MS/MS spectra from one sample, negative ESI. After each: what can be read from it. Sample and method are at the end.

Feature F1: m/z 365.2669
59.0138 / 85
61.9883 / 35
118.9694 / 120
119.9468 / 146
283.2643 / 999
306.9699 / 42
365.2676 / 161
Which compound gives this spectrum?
Ion formula probably C20H38NaO4-. This ion alone may not settle the call. Confidence 0.73. Retention 1535 s. Collision energy 30.
Peak formulas, by exact mass: m/z 365.2676 C20H38NaO4- precursor; m/z 283.2643 C18H35O2- loss of C2H3NaO2; m/z 59.0138 C2H3O2-

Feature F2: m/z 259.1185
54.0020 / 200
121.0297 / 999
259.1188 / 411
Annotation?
Ion formula probably C12H19O6-. A better scan would help confirm this. Confidence 0.88. Retention 1535 s. Collision energy 30.
Peak formulas, by exact mass: m/z 259.1188 C12H19O6- precursor; m/z 121.0297 C7H5O2- loss of C5H14O4

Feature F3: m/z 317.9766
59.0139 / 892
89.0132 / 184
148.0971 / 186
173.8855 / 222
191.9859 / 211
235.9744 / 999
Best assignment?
Reads as salt cluster ion (C6H11NO8PNaK-). A better scan would help confirm this. Confidence 0.93. Retention 1537 s. Collision energy 30.

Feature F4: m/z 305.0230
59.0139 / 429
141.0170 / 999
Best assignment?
Reads as salt cluster ion (C8H12O8Na3-). Confidence 0.97. Retention 1537 s. Collision energy 30.

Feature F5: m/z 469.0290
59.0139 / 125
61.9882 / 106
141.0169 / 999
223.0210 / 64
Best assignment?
Reads as salt cluster ion (C12H18O12Na5-). Confidence 0.92. Retention 1537 s. Collision energy 30.

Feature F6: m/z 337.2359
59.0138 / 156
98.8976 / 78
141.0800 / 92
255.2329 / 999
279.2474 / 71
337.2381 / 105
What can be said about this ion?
Ion formula probably C20H33O4-. Confidence 0.74. Retention 1537 s. Collision energy 30.
Peak formulas, by exact mass: m/z 337.2381 C20H33O4- precursor; m/z 255.2329 C16H31O2- loss of C4H2O2; m/z 59.0138 C2H3O2-

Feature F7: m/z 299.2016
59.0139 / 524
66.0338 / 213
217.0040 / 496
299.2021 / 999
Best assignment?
Ion formula probably C20H27O2-. A better scan would help confirm this. The spectrum may be mixed. Retention 1537 s. Collision energy 30.

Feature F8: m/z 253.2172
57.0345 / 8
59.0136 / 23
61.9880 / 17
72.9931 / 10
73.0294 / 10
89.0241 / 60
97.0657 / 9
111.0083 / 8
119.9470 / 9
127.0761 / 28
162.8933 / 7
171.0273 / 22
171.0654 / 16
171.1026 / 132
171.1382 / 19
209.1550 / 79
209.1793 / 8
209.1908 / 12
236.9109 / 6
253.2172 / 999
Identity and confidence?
The ion is C16H29O2-. Retention 1537 s. Collision energy 30.

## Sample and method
Organism or sample type: Caenorhabditis elegans
Mass spectrometer: Thermo Orbitrap ID-X Tribrid
Preparation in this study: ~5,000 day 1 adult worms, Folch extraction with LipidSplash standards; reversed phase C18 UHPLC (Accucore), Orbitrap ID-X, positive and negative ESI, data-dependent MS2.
This injection: material: whole worms (day 1 adults); method: negative mode lipidomics, C18; genotype: osm-8(dr170) mutant; medium: NGM plates with OP50, 51 mM NaCl; time: day 1 adult
Study: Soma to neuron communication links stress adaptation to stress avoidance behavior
